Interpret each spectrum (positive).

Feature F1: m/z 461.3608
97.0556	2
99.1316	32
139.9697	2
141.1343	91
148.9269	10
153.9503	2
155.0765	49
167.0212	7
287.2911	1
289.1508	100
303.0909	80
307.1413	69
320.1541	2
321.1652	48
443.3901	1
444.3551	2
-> Tentative composition C29H49O4+. This ion alone may not settle the call. Much of the strong signal is not assigned to this ion. Elutes at 2813 s.

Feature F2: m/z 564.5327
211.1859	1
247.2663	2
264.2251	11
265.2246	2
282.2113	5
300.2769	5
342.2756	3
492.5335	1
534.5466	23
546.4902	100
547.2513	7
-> Tentative composition C36H70NO3+. This scan alone may not settle the call. Much of the strong signal is not assigned to this ion. Elutes at 2814 s.

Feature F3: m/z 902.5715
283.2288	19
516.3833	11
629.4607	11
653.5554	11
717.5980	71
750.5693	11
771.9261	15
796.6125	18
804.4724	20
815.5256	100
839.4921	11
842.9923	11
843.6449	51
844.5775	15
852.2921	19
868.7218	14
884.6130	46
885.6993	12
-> Tentative composition C47H85NO13P+. Elutes at 2816 s.

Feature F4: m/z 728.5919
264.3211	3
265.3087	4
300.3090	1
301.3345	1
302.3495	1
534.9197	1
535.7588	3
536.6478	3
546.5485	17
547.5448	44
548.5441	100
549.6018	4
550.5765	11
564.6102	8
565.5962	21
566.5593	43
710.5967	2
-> Ion formula C42H80NO8+; adduct and structure open. What was isolated is the M+2 isotope of that ion. Elutes at 2817 s.

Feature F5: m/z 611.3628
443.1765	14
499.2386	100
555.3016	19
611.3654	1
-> Tentative composition C40H52O3P+. Class: Benzene and substituted derivatives. Elutes at 2820 s.
Chance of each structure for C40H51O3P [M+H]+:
  0.10 CC(C)(C)c1ccc(OP(Oc2ccc(-c3ccccc3)cc2)Oc2ccc(C(C)(C)C)cc2C(C)(C)C)c(C(C)(C)C)c1 (in silico)
  0.90 none of these
Annotated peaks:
  443.1765 C28H28O3P+
  499.2386 C32H36O3P+
  555.3016 C36H44O3P+
  611.3654 C40H52O3P+ precursor

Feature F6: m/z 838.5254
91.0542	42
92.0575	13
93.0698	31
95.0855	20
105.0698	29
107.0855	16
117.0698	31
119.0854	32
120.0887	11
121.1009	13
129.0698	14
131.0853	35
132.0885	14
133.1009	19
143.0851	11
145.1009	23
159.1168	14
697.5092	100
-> Tentative composition C49H75NO8P+. What was isolated is the M+2 isotope of that ion. Elutes at 2825 s.

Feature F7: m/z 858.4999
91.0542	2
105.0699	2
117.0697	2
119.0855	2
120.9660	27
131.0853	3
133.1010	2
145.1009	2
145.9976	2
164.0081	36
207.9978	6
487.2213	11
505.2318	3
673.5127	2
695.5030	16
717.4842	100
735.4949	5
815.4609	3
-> Likely the lipid PE 44:12 (C49H74NO8P, [M+Na]+). Elutes at 2828 s.
Annotated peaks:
  164.0081 C2H8NNaO4P+
  207.9978 C3H8NNaO6P+
  487.2213 C25H37NaO6P+
  717.4842 C47H66NaO4+

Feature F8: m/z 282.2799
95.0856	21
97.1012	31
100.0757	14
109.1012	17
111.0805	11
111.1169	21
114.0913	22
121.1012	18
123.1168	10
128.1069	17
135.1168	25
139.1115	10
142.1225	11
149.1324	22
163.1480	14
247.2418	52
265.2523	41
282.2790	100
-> A weak lead: FA 18:1 amide, C18H35NO, [M+H]+. Elutes at 2839 s.
Annotated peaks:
  95.0856 C7H11+
  97.1012 C7H13+
  100.0757 C5H10NO+
  109.1012 C8H13+
  111.0805 C7H11O+
  111.1169 C8H15+
  114.0913 C6H12NO+
  121.1012 C9H13+
  123.1168 C9H15+
  128.1069 C7H14NO+
  135.1168 C10H15+
  139.1115 C9H15O+
  142.1225 C8H16NO+
  149.1324 C11H17+
  247.2418 C18H31+
  265.2523 C18H33O+
  282.2790 C18H36NO+ precursor

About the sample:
Source: Mus musculus
Mass spectrometer: LTQ Orbitrap Velos
Time: 4 days
Treatment: mock (PBS)
Extract: MPLEx chloroform/methanol, lipid phase
Method: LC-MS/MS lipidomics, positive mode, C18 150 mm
Material: brain cortex
Strain: C57BL/6J
Data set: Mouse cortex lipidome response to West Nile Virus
Keywords: omics, lipidomics, WNV
